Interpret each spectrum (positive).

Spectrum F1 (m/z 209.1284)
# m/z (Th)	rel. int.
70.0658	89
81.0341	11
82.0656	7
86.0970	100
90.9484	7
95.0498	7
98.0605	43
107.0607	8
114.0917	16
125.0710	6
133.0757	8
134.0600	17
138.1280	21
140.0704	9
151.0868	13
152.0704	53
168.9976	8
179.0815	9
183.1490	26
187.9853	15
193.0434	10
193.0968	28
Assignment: Ion formula probably C11H17N2O2+. (p = 0.85). Elutes at 3.6 min.
Assigned peaks: 70.0658 C4H8N+; 81.0341 C5H5O+; 82.0656 C5H8N+; 86.0970 C5H12N+; 95.0498 C6H7O+; 98.0605 C5H8NO+; 107.0607 C6H7N2+; 114.0917 C6H12NO+; 125.0710 C6H9N2O+; 133.0757 C8H9N2+; 134.0600 C8H8NO+; 138.1280 C9H16N+; 140.0704 C7H10NO2+; 151.0868 C8H11N2O+; 152.0704 C8H10NO2+; 179.0815 C9H11N2O2+; 193.0968 C10H13N2O2+

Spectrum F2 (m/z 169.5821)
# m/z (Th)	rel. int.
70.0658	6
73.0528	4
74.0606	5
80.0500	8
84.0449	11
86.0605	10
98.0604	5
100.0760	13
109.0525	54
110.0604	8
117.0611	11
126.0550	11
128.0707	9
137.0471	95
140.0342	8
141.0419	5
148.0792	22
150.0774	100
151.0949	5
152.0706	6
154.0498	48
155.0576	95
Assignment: Unassigned. Elutes at 3.7 min.

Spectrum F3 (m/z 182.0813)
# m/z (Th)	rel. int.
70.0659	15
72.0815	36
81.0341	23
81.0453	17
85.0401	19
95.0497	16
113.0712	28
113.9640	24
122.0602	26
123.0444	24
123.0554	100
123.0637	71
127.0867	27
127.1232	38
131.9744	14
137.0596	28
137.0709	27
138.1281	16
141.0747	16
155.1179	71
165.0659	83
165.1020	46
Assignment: Ion formula C9H12NO3+; adduct and structure open. This scan alone may not settle the call. Some main peaks are unassigned, so the spectrum may be mixed. Elutes at 3.7 min.

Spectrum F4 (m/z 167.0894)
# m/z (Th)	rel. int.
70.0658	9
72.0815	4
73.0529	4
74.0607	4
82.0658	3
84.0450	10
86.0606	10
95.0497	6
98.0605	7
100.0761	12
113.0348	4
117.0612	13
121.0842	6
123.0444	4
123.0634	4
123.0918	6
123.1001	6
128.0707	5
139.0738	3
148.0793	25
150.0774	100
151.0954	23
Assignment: By mass alone: 100.0761 C5H10NO+, 98.0605 C5H8NO+, 86.0606 C4H8NO+, 84.0450 C4H6NO+, 70.0658 C4H8N+. Elutes at 3.7 min.

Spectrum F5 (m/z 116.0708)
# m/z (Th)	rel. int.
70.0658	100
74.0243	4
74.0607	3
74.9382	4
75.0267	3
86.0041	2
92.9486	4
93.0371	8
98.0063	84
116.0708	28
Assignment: Tentatively Proline, O=C(O)C1CCCN1 (C5H9NO2, [M+H]+). Class: Carboxylic acids and derivatives. (p = 0.61). Elutes at 3.7 min.
Assigned peaks: 70.0658 C4H8N+; 74.0243 C2H4NO2+; 116.0708 C5H10NO2+ (precursor)
Ranked candidates for C5H9NO2 [M+H]+: Proline, O=C(O)C1CCCN1: 61%; Allylglycine, C=CCC(N)C(=O)O: 3%; something else: 36%

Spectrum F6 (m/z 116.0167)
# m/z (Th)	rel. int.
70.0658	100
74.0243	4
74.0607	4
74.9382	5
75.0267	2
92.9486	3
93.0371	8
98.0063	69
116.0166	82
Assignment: Losses from the precursor: H2O to 98.0063. Elutes at 3.7 min.

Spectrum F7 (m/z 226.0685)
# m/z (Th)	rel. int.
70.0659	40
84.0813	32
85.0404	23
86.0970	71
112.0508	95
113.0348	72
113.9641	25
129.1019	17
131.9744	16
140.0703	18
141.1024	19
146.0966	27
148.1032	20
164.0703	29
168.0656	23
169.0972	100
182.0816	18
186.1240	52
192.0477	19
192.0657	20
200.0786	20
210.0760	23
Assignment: Ion formula probably C8H13NNaO5+. This ion alone may not settle the call. Some main peaks are unassigned, so the spectrum may be mixed. Elutes at 3.7 min.

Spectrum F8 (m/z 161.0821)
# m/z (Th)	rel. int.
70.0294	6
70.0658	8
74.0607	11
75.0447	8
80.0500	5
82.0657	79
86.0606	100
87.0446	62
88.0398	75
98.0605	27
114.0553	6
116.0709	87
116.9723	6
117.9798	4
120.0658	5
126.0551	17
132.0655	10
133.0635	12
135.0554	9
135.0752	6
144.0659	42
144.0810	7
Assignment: Ion formula probably C8H9N4+. The call may need more than this one scan. Some main peaks are unassigned, so the spectrum may be mixed. Elutes at 3.8 min.

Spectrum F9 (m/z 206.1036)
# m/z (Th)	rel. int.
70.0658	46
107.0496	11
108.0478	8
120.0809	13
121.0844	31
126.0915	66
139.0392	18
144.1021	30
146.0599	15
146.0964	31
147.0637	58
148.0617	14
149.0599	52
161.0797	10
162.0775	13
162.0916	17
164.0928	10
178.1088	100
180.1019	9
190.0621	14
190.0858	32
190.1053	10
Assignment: Losses from the precursor: CO to 178.1088. By mass alone: 162.0775 C7H8N5+, 148.0617 C6H6N5+, 146.0964 C10H12N+, 146.0599 C9H8NO+, 144.1021 C7H14NO2+, 126.0915 C7H12NO+. Elutes at 3.8 min.

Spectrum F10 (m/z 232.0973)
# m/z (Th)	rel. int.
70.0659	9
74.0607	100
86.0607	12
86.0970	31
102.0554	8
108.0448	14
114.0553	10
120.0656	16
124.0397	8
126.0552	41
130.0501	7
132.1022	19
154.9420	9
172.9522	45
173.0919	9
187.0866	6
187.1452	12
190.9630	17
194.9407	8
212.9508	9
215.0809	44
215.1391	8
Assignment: By mass alone: 126.0552 C6H8NO2+, 124.0397 C6H6NO2+, 114.0553 C5H8NO2+, 108.0448 C6H6NO+, 86.0607 C4H8NO+, 74.0607 C3H8NO+. Elutes at 3.8 min.

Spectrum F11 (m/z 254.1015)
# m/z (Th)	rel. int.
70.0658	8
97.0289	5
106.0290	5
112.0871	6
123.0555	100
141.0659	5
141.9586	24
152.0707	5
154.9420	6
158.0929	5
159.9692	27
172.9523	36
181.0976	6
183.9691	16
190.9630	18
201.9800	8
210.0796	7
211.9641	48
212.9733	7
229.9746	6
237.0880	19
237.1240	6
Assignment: By mass alone: 123.0555 C6H7N2O+, 112.0871 C5H10N3+, 70.0658 C4H8N+. Elutes at 3.8 min.

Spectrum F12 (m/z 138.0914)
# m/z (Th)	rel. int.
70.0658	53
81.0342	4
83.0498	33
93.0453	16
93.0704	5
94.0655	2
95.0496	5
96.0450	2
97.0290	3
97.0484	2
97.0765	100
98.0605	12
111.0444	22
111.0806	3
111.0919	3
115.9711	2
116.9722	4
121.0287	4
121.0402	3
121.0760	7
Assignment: Ion formula probably C8H12NO+. Some main peaks are unassigned, so the spectrum may be mixed. Elutes at 3.8 min.

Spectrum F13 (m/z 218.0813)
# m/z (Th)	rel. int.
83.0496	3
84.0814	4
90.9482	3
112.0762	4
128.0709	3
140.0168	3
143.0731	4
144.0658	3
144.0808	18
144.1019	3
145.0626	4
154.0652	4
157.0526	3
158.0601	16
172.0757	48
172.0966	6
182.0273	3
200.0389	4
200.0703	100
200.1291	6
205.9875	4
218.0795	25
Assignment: Ion C12H12NO3+, likely [M+H]+ of C12H11NO3; structure open. (p = 0.85). Elutes at 3.8 min.
Assigned peaks: 144.0808 C10H10N+; 158.0601 C10H8NO+; 172.0757 C11H10NO+; 200.0703 C12H10NO2+; 218.0795 C12H12NO3+ (precursor)

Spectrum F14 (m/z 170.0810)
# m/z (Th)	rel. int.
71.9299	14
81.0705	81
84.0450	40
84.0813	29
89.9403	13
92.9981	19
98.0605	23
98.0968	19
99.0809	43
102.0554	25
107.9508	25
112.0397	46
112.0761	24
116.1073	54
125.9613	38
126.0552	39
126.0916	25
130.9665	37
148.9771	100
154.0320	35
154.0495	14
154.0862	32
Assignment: Ion formula probably C8H12NO3+. (p = 0.59). Elutes at 3.8 min.
Assigned peaks: 81.0705 C6H9+; 84.0450 C4H6NO+; 84.0813 C5H10N+; 98.0605 C5H8NO+; 98.0968 C6H12N+; 99.0809 C6H11O+; 102.0554 C4H8NO2+; 112.0397 C5H6NO2+; 112.0761 C6H10NO+; 126.0552 C6H8NO2+; 126.0916 C7H12NO+; 154.0495 C7H8NO3+

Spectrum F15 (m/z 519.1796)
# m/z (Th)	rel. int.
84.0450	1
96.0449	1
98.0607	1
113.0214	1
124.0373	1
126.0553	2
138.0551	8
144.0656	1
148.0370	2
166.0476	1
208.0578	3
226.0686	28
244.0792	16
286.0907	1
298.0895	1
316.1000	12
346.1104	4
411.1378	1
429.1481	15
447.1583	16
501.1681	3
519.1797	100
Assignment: Likely (NAG)(NAM)-None, CC(=O)NC1C(OC2C(CO)OC(O)C(NC(C)=O)C2OC(C)C(=O)O)OC(CO)C(O)C1O (C19H32N2O13, [M+Na]+). Class: Organooxygen compounds. (p = 0.75). Elutes at 3.8 min.
Assigned peaks: 124.0373 C4H7NNaO2+; 126.0553 C6H8NO2+; 138.0551 C7H8NO2+; 148.0370 C6H7NNaO2+; 166.0476 C6H9NNaO3+; 208.0578 C8H11NNaO4+; 226.0686 C8H13NNaO5+; 244.0792 C8H15NNaO6+; 298.0895 C11H17NNaO7+; 316.1000 C11H19NNaO8+; 346.1104 C12H21NNaO9+; 411.1378 C16H24N2NaO9+; 429.1481 C16H26N2NaO10+; 447.1583 C16H28N2NaO11+; 519.1797 C19H32N2NaO13+ (precursor)
Ranked candidates for C19H32N2O13 [M+Na]+: (NAG)(NAM)-None, CC(=O)NC1C(OC2C(CO)OC(O)C(NC(C)=O)C2OC(C)C(=O)O)OC(CO)C(O)C1O: 75%; CC(=O)NC(C=O)C(OC(C)C(=O)O)C(OC1OC(CO)C(O)C(O)C1NC(C)=O)C(O)CO: 10%; beta-MurNAc-(1->4)-GlcpNAc, CC(=O)NC1C(O)OC(CO)C(OC2OC(CO)C(O)C(OC(C)C(=O)O)C2NC(C)=O)C1O: 3%; something else: 12%

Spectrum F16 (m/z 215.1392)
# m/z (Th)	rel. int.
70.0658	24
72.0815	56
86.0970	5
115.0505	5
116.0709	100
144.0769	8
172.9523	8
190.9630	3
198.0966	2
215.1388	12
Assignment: Likely Valylproline, CC(C)C(N)C(=O)N1CCCC1C(=O)O or a close isomer (C10H18N2O3, [M+H]+). Class: Carboxylic acids and derivatives. (p = 0.75). Elutes at 3.8 min.
Assigned peaks: 70.0658 C4H8N+; 72.0815 C4H10N+; 86.0970 C5H12N+; 115.0505 C4H7N2O2+; 116.0709 C5H10NO2+; 215.1388 C10H19N2O3+ (precursor)
Ranked candidates for C10H18N2O3 [M+H]+: Valylproline, CC(C)C(N)C(=O)N1CCCC1C(=O)O: 75%; something else: 25%

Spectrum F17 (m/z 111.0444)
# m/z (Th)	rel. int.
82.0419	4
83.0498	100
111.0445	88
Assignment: Ion C6H7O2+, likely [M+H]+ of C6H6O2; structure open. (p = 0.85). Elutes at 3.9 min.
Assigned peaks: 83.0498 C5H7O+; 111.0445 C6H7O2+ (precursor)
Ranked candidates for C6H6O2 [M+H]+: 5-Methylfurfural, Cc1ccc(C=O)o1: 24%; 2-Furanacetaldehyde, O=CCc1ccco1: 6%; Hydroquinone, Oc1ccc(O)cc1: 5%; Resorcinol, Oc1cccc(O)c1: 3%; 4-methylfuran-2-carbaldehyde, Cc1coc(C=O)c1: 3%; something else: 59%

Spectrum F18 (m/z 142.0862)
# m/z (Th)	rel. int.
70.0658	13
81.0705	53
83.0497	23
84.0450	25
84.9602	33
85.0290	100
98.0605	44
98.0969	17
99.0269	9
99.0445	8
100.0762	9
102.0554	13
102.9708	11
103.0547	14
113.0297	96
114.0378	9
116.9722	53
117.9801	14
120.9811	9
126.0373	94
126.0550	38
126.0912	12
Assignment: Ion formula C7H12NO2+; adduct and structure open. Elutes at 4.0 min.

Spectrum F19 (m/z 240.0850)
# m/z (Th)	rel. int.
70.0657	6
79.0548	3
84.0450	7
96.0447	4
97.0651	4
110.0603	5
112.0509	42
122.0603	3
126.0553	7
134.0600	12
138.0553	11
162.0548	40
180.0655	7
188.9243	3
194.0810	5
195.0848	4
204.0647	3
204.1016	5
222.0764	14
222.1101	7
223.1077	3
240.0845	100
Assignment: Losses from the precursor: CH2O2 to 194.0810, C2H4O2 to 180.0655. By mass alone: 138.0553 C7H8NO2+, 126.0553 C6H8NO2+, 122.0603 C7H8NO+, 112.0509 C4H6N3O+, 110.0603 C6H8NO+, 97.0651 C6H9O+, 96.0447 C5H6NO+, 84.0450 C4H6NO+, 79.0548 C6H7+, 70.0657 C4H8N+. Often a marker: 84.0450 (glutamate or glutamine fragment); isomers are possible. Elutes at 4.0 min.

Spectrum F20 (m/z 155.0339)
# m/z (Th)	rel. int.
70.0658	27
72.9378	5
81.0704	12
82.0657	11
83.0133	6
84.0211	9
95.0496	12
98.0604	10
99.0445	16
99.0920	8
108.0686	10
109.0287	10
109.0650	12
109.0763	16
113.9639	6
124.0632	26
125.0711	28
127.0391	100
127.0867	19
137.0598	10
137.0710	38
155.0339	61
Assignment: Losses from the precursor: CO to 127.0391. By mass alone: 127.0391 C6H7O3+, 109.0287 C6H5O2+, 99.0445 C5H7O2+, 95.0496 C6H7O+, 83.0133 C4H3O2+. Elutes at 4.0 min.

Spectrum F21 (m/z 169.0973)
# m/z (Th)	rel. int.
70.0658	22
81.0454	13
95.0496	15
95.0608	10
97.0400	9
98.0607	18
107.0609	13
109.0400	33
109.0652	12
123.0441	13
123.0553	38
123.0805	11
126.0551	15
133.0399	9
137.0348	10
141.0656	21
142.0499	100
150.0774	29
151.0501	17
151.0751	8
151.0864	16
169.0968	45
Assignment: Ion C8H13N2O2+, likely [M+H]+ of C8H12N2O2; structure open. (p = 0.85). Elutes at 4.1 min.
Assigned peaks: 70.0658 C4H8N+; 81.0454 C4H5N2+; 95.0496 C6H7O+; 95.0608 C5H7N2+; 97.0400 C4H5N2O+; 98.0607 C5H8NO+; 107.0609 C6H7N2+; 109.0400 C5H5N2O+; 109.0652 C7H9O+; 123.0441 C7H7O2+; 123.0553 C6H7N2O+; 126.0551 C6H8NO2+; 141.0656 C6H9N2O2+; 151.0864 C8H11N2O+; 169.0968 C8H13N2O2+ (precursor)

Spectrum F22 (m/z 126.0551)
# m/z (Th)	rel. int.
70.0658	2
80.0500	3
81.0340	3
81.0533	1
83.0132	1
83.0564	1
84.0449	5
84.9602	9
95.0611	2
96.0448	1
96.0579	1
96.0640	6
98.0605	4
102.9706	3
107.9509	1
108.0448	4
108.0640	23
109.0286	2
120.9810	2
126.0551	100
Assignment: Ion C6H8NO2+, likely [M+H]+ of C6H7NO2; structure open. Elutes at 4.2 min.

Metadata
Sample origin: Streptomyces sp. 11-1-2
MS platform: Q Exactive
Strain: 11-1-2
Medium: modified maltose-yeast extract-malt extract agar
Genotype: wild type
Material: agar culture ethyl acetate extract
Time: 14 days
Data set: Metabolomics of plant pathogen Streptomyces sp. 11-1-2
